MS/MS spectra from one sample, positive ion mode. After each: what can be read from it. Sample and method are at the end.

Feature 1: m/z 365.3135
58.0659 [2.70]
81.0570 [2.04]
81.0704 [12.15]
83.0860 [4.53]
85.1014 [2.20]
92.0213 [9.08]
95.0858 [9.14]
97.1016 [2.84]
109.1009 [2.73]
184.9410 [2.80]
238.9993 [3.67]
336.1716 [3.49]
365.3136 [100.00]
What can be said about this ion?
Fragments with one fitting formula: 97.1016 C7H13+, 95.0858 C7H11+, 85.1014 C6H13+, 83.0860 C6H11+, 81.0704 C6H9+. No formula scored well. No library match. Eluted at 6.3 min.

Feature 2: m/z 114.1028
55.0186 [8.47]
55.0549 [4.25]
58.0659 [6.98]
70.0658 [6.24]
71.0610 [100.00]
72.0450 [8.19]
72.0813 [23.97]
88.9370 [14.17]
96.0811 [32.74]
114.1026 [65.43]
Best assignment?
C5H12N3+; most likely C5H11N3 as [M+H]+. No structure assigned. Eluted at 6.3 min.
Peaks:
  m/z 114.1026 C5H12N3+ (precursor)
  m/z 72.0813 C4H10N+ (CH2N2 lost)
  m/z 71.0610 C3H7N2+ (C2H5N lost)
  m/z 70.0658 C4H8N+ (CH4N2 lost)
  m/z 58.0659 C3H8N+ (C2H4N2 lost)
  m/z 55.0549 C4H7+ (CH5N3 lost)

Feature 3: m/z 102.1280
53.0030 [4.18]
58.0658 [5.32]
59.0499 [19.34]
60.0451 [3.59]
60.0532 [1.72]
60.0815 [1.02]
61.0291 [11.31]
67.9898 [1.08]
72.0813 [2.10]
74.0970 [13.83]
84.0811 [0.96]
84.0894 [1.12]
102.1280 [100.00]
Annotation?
Best ion formula, uncertain: C6H16N+. Eluted at 6.3 min.

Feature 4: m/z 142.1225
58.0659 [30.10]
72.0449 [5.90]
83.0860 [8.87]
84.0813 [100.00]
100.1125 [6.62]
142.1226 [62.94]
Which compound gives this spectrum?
C8H16NO+; most likely C8H15NO as [M+H]+. No structure assigned. Eluted at 6.3 min.
Peaks:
  m/z 142.1226 C8H16NO+ (precursor)
  m/z 100.1125 C6H14N+ (C2H2O lost)
  m/z 84.0813 C5H10N+ (C3H6O lost)
  m/z 83.0860 C6H11+ (C2H5NO lost)
  m/z 72.0449 C3H6NO+ (C5H10 lost)
  m/z 58.0659 C3H8N+ (C5H8O lost)

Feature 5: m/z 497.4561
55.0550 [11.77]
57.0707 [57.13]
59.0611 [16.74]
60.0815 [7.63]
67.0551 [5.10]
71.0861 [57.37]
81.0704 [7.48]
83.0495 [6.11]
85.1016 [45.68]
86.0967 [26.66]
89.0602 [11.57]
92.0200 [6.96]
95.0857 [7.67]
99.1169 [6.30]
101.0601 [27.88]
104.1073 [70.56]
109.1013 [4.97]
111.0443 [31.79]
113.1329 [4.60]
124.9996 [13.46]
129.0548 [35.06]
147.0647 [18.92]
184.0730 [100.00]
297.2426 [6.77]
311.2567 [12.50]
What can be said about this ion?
Fragments with one fitting formula: 129.0548 C6H9O3+, 111.0443 C6H7O2+, 104.1073 C5H14NO+, 101.0601 C5H9O2+, 99.1169 C7H15+, 95.0857 C7H11+, 89.0602 C4H9O2+, 86.0967 C5H12N+, 85.1016 C6H13+, 83.0495 C5H7O+, 81.0704 C6H9+, 71.0861 C5H11+. Possible markers: 104.1073 (choline). No formula scored well. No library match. Eluted at 6.3 min.

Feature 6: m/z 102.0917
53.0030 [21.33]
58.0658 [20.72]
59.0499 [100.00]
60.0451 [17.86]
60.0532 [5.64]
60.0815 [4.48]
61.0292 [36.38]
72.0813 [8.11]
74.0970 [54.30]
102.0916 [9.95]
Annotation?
Best ion formula, uncertain: C5H12NO+. May be an in-source fragment. Eluted at 6.4 min.
Peaks:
  m/z 102.0916 C5H12NO+ (precursor)
  m/z 74.0970 C4H12N+ (CO lost)
  m/z 72.0813 C4H10N+ (CH2O lost)
  m/z 60.0815 C3H10N+ (C2H2O lost)
  m/z 60.0451 C2H6NO+ (C3H6 lost)
  m/z 59.0499 C3H7O+ (C2H5N lost)
  m/z 58.0658 C3H8N+ (C2H4O lost)

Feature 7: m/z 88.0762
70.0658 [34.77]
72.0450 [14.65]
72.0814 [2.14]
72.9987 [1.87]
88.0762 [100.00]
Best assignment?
Mass differences fit H2O to 70.0658. Fragments with one fitting formula: 72.0814 C4H10N+, 72.0450 C3H6NO+, 70.0658 C4H8N+. Possible markers: 70.0658 (proline immonium). No formula scored well. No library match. Eluted at 6.4 min.

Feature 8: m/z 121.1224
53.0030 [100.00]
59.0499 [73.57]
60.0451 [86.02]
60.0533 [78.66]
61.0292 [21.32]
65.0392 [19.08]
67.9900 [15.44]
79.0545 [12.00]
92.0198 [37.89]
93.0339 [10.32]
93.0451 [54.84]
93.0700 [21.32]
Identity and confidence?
No formula scored well. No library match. Eluted at 6.4 min.

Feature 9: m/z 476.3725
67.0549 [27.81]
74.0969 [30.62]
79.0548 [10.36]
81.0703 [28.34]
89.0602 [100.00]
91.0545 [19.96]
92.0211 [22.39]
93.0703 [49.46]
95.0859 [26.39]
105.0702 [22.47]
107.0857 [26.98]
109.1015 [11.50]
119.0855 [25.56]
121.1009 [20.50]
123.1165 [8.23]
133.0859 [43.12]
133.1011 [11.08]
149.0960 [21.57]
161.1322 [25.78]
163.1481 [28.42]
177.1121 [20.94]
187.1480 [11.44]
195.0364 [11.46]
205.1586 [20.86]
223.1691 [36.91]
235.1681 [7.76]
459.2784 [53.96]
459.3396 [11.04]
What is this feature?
Best ion formula, uncertain: C29H50NO4+. Eluted at 6.4 min.
Peaks:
  m/z 223.1691 C14H23O2+
  m/z 205.1586 C14H21O+
  m/z 187.1480 C14H19+
  m/z 163.1481 C12H19+
  m/z 161.1322 C12H17+
  m/z 149.0960 C10H13O+
  m/z 133.1011 C10H13+
  m/z 123.1165 C9H15+
  m/z 121.1009 C9H13+
  m/z 119.0855 C9H11+
  m/z 109.1015 C8H13+
  m/z 107.0857 C8H11+
  m/z 105.0702 C8H9+
  m/z 95.0859 C7H11+
  m/z 93.0703 C7H9+
  m/z 91.0545 C7H7+
  m/z 81.0703 C6H9+
  m/z 79.0548 C6H7+
  m/z 67.0549 C5H7+

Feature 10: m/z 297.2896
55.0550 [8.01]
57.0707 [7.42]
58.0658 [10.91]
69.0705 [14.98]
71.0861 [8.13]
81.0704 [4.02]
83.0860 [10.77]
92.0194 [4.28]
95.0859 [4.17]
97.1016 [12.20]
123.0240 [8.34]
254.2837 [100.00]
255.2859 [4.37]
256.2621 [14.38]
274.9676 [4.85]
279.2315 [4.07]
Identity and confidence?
Best ion formula, uncertain: C18H37N2O+. Eluted at 6.4 min.

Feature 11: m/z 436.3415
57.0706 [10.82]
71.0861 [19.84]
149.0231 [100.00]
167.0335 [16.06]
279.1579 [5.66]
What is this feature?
C26H46NO4+; most likely C26H42O4 as [M+NH4]+. No structure assigned. Class: Benzene and substituted derivatives. Eluted at 6.4 min.
Peaks:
  m/z 167.0335 C8H7O4+
  m/z 149.0231 C8H5O3+
  m/z 71.0861 C5H11+
  m/z 57.0706 C4H9+
Ranked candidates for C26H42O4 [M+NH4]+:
  Dinonyl phthalate, CCCCCCCCCOC(=O)c1ccccc1C(=O)OCCCCCCCCC 0.11
  Octyl decyl phthalate, CCCCCCCCCCOC(=O)c1ccccc1C(=O)OCCCCCCCC 0.05
  1-O-heptyl 2-O-undecyl benzene-1,2-dicarboxylate, CCCCCCCCCCCOC(=O)c1ccccc1C(=O)OCCCCCCC 0.04
  bis(2-ethylheptyl) benzene-1,2-dicarboxylate, CCCCCC(CC)COC(=O)c1ccccc1C(=O)OCC(CC)CCCCC 0.03
  something else 0.77

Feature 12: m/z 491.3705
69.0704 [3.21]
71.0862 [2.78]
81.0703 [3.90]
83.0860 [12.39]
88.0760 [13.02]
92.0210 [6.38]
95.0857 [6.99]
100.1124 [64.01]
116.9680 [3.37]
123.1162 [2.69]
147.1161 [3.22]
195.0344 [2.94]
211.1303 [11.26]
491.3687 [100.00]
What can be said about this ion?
Fragments with one fitting formula: 100.1124 C6H14N+, 95.0857 C7H11+, 88.0760 C4H10NO+, 83.0860 C6H11+, 81.0703 C6H9+, 69.0704 C5H9+. No formula scored well. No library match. Eluted at 6.4 min.

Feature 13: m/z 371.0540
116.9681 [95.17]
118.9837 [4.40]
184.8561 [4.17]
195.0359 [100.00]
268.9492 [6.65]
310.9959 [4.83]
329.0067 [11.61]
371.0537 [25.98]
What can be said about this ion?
Reads as metal adduct ion. Eluted at 6.4 min.

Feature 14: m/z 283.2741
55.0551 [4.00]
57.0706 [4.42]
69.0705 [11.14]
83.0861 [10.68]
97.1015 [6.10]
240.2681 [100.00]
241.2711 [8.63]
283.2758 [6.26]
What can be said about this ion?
C17H35N2O+; most likely C17H34N2O as [M+H]+. No structure assigned. Eluted at 6.5 min.

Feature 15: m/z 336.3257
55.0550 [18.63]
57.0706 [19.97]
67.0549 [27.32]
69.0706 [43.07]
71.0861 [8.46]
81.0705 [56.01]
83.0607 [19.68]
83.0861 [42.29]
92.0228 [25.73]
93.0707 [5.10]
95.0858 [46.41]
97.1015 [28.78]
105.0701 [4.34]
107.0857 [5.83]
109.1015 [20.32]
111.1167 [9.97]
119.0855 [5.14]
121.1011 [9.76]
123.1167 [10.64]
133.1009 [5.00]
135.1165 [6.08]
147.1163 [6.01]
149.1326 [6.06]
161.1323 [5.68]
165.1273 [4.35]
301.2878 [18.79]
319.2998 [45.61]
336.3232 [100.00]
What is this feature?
Mass differences fit NH3 to 319.2998. Formula candidates: C22H42NO+ 0.86. The first would be C22H41NO as [M+H]+. Under C22H42NO+: fragments: 319.2998 C22H39O+, 165.1273 C11H17O+, 161.1323 C12H17+, 149.1326 C11H17+, 147.1163 C11H15+, 135.1165 C10H15+, 133.1009 C10H13+, 123.1167 C9H15+, 121.1011 C9H13+, 119.0855 C9H11+, 111.1167 C8H15+, 109.1015 C8H13+, 107.0857 C8H11+, 105.0701 C8H9+, 97.1015 C7H13+, 95.0858 C7H11+, 93.0707 C7H9+, 83.0861 C6H11+, 81.0705 C6H9+, 71.0861 C5H11+, 69.0706 C5H9+, 67.0549 C5H7+, 57.0706 C4H9+, 55.0550 C4H7+. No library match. Eluted at 6.5 min.

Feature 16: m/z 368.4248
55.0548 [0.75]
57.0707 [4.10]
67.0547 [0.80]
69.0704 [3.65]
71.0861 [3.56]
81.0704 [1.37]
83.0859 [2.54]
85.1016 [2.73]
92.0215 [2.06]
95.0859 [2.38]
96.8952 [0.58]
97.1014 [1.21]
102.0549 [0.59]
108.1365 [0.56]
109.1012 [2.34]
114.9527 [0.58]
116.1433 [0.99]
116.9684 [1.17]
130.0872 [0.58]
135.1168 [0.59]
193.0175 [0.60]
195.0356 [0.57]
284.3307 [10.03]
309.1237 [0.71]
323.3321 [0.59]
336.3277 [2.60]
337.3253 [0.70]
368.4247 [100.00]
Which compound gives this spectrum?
Composition C25H54N+; not identified further. Eluted at 6.5 min.

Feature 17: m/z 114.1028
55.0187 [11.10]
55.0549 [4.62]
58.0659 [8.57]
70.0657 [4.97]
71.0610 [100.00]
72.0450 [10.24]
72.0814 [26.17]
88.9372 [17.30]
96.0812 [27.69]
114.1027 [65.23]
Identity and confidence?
C5H12N3+; most likely C5H11N3 as [M+H]+. No structure assigned. Eluted at 6.5 min.
Peaks:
  m/z 114.1027 C5H12N3+ (precursor)
  m/z 72.0814 C4H10N+ (CH2N2 lost)
  m/z 71.0610 C3H7N2+ (C2H5N lost)
  m/z 70.0657 C4H8N+ (CH4N2 lost)
  m/z 58.0659 C3H8N+ (C2H4N2 lost)
  m/z 55.0549 C4H7+ (CH5N3 lost)

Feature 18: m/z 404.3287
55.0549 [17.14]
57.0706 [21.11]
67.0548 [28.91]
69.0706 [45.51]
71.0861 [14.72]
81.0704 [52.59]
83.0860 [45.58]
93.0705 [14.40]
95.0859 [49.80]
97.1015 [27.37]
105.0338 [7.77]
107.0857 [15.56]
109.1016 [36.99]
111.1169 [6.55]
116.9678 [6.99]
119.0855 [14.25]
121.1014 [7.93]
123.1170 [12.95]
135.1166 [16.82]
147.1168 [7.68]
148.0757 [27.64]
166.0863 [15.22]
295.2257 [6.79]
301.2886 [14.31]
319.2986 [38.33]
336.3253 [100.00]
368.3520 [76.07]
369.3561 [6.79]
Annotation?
Best ion formula, uncertain: C23H47ClNO2+. Eluted at 6.5 min.
Peaks:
  m/z 368.3520 C23H46NO2+ (HCl lost)
  m/z 147.1168 C11H15+
  m/z 135.1166 C10H15+
  m/z 123.1170 C9H15+
  m/z 121.1014 C9H13+
  m/z 119.0855 C9H11+
  m/z 111.1169 C8H15+
  m/z 109.1016 C8H13+
  m/z 107.0857 C8H11+
  m/z 97.1015 C7H13+
  m/z 95.0859 C7H11+
  m/z 93.0705 C7H9+
  m/z 83.0860 C6H11+
  m/z 81.0704 C6H9+
  m/z 71.0861 C5H11+
  m/z 69.0706 C5H9+
  m/z 67.0548 C5H7+
  m/z 57.0706 C4H9+
  m/z 55.0549 C4H7+

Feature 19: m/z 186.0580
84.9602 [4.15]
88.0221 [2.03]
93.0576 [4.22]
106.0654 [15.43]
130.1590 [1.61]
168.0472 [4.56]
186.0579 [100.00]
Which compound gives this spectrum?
Best ion formula, uncertain: C8H12NO2S+. Eluted at 6.5 min.
Peaks:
  m/z 186.0579 C8H12NO2S+ (precursor)
  m/z 168.0472 C8H10NOS+ (H2O lost)
  m/z 106.0654 C7H8N+ (CH4O2S lost)
  m/z 93.0576 C6H7N+•
  m/z 88.0221 C3H6NS+ (C5H6O2 lost)

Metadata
Source: Homo sapiens
MS platform: Q-Exactive MS
Study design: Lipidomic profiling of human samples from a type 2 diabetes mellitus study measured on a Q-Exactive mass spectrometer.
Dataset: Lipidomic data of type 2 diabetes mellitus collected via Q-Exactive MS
